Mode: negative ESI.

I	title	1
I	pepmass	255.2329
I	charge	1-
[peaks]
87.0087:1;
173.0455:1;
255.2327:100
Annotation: Tentative composition C16H31O2-. A better scan would help confirm this. Retention 339 s. Energy setting: 30.

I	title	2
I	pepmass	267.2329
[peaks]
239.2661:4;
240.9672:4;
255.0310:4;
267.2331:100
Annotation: Ion formula C17H31O2-; adduct and structure open. A better scan would help confirm this. Retention 339 s. Energy setting: 30.

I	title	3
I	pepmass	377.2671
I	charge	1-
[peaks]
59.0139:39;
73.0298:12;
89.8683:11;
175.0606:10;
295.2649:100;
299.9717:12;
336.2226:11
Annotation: Tentative composition C21H38NaO4-. This ion alone may not settle the call. The spectrum may be mixed. Retention 339 s. Energy setting: 30.
Fragment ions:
- m/z 295.2649 C19H35O2- (C2H3NaO2 lost)
- m/z 73.0298 C3H5O2-
- m/z 59.0139 C2H3O2-

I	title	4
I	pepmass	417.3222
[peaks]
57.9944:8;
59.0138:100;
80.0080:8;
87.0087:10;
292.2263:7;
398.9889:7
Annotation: Ion formula C23H45O6-; adduct and structure open. A better scan would help confirm this. The spectrum may be mixed. Retention 339 s. Energy setting: 30.
Fragment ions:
- m/z 87.0087 C3H3O3-
- m/z 59.0138 C2H3O2-

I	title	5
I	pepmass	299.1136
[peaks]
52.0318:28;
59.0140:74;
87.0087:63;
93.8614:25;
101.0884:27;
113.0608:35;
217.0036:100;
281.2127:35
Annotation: Tentative composition C14H19O7-. A better scan would help confirm this. The spectrum may be mixed. Retention 339 s. Energy setting: 30.
Fragment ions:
- m/z 113.0608 C6H9O2-
- m/z 87.0087 C3H3O3-
- m/z 59.0140 C2H3O2-

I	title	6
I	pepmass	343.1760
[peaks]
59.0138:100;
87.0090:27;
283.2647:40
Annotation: Ion formula C17H27O7-; adduct and structure open. A better scan would help confirm this. The spectrum may be mixed. Retention 340 s. Energy setting: 30.
Fragment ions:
- m/z 87.0090 C3H3O3-
- m/z 59.0138 C2H3O2-

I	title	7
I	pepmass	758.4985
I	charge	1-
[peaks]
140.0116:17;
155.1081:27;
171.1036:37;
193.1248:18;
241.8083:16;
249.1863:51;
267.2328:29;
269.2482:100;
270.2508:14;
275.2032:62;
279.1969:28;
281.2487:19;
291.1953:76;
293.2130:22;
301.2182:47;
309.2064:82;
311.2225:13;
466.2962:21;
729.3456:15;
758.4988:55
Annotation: Tentative composition C40H73NO10P-. Retention 340 s. Energy setting: 30.
Fragment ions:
- m/z 758.4988 C40H73NO10P- (precursor)
- m/z 311.2225 C18H31O4-
- m/z 309.2064 C18H29O4-
- m/z 301.2182 C20H29O2-
- m/z 293.2130 C18H29O3-
- m/z 281.2487 C18H33O2-
- m/z 279.1969 C17H27O3-
- m/z 269.2482 C17H33O2-
- m/z 267.2328 C17H31O2-
- m/z 249.1863 C16H25O2-
- m/z 171.1036 C9H15O3-
- m/z 155.1081 C9H15O2-
- m/z 140.0116 C2H7NO4P-

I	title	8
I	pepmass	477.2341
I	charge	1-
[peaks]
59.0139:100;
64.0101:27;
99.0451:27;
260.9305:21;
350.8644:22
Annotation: Tentative composition C22H37O11-. A better scan would help confirm this. The spectrum may be mixed. Retention 340 s. Energy setting: 30.
Fragment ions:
- m/z 99.0451 C5H7O2-
- m/z 59.0139 C2H3O2-

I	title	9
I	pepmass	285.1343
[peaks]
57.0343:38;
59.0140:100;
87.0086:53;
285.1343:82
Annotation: C14H21O6-; most likely C14H22O6 as [M-H]-. No structure assigned. The spectrum may be mixed. Retention 340 s. Energy setting: 30.
Fragment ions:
- m/z 285.1343 C14H21O6- (precursor)
- m/z 87.0086 C3H3O3-
- m/z 59.0140 C2H3O2-
- m/z 57.0343 C3H5O-

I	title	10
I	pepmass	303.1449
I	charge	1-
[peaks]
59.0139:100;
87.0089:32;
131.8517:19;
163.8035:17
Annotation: Tentative composition C14H23O7-. The spectrum may be mixed. Retention 340 s. Energy setting: 30.
Fragment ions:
- m/z 87.0089 C3H3O3-
- m/z 59.0139 C2H3O2-

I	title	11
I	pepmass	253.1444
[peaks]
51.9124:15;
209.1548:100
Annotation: C14H21O4-; most likely C14H22O4 as [M-H]-. No structure assigned. A better scan would help confirm this. The spectrum may be mixed. Retention 340 s. Energy setting: 30.
Fragment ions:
- m/z 209.1548 C13H21O2- (CO2 lost)
Candidates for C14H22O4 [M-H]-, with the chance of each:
- 23% C=C1C(=O)OC(CCCCCCCC)C1C(=O)O
- 5% 4-methyl-2-octyl-5-oxo-2H-furan-3-carboxylic acid, CCCCCCCCC1OC(=O)C(C)=C1C(=O)O
- 72% not listed

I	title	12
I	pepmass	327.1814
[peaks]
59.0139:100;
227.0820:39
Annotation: Tentative composition C17H27O6-. A better scan would help confirm this. The spectrum may be mixed. Retention 340 s. Energy setting: 30.
Fragment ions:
- m/z 59.0139 C2H3O2-

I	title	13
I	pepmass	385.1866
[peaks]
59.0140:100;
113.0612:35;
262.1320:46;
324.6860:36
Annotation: Tentative composition C19H29O8-. A better scan would help confirm this. The spectrum may be mixed. Retention 340 s. Energy setting: 30.
Fragment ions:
- m/z 113.0612 C6H9O2-
- m/z 59.0140 C2H3O2-

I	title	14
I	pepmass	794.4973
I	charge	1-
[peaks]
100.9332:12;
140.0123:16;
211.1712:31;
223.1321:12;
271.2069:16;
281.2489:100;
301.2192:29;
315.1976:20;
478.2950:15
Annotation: [M-H]- of C43H74NO10P; a weak lead is CCCCCCCCC=CCCCCCCCC(=O)OC(COC(=O)CCCC=CCC1C=CC(=O)C1C=CC(O)CCCCC)COP(=O)(O)OCCN or something close to it. Retention 340 s. Energy setting: 30.
Fragment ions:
- m/z 478.2950 C23H45NO7P-
- m/z 281.2489 C18H33O2-
- m/z 271.2069 C19H27O-
- m/z 211.1712 C13H23O2-
- m/z 140.0123 C2H7NO4P-
Candidates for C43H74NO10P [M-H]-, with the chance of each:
- 18% CCCCCCCCC=CCCCCCCCC(=O)OCC(COP(=O)(O)OCCN)OC(=O)CCCC=CCC1C=CC(=O)C1C=CC(O)CCCCC
- 5% CCCCCCCCC=CCCCCCCCC(=O)OC(COC(=O)CCCC=CCC1C=CC(=O)C1C=CC(O)CCCCC)COP(=O)(O)OCCN
- 77% not listed

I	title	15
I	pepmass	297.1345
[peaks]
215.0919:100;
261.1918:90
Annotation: Tentative composition C15H21O6-. A better scan would help confirm this. The spectrum may be mixed. Retention 340 s. Energy setting: 30.
Fragment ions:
- m/z 215.0919 C10H15O5- (C5H6O lost)

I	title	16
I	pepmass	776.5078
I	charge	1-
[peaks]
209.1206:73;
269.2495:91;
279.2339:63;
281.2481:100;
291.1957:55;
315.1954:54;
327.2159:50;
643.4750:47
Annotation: Tentative composition C40H75NO11P-. This ion alone may not settle the call. Retention 340 s. Energy setting: 30.
Fragment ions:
- m/z 643.4750 C39H66NO4P-•
- m/z 291.1957 C18H27O3-
- m/z 281.2481 C18H33O2-
- m/z 279.2339 C18H31O2-
- m/z 269.2495 C17H33O2-
- m/z 209.1206 C15H15N-•

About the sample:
Sample origin: Caenorhabditis elegans
Mass spectrometer: Thermo Orbitrap ID-X Tribrid
Sample: method: negative mode lipidomics, C18; medium: NGM plates with OP50, 51 mM NaCl; genotype: wild type; time: day 1 adult; material: whole worms (day 1 adults); sample source: C.Elegans tissue
Project: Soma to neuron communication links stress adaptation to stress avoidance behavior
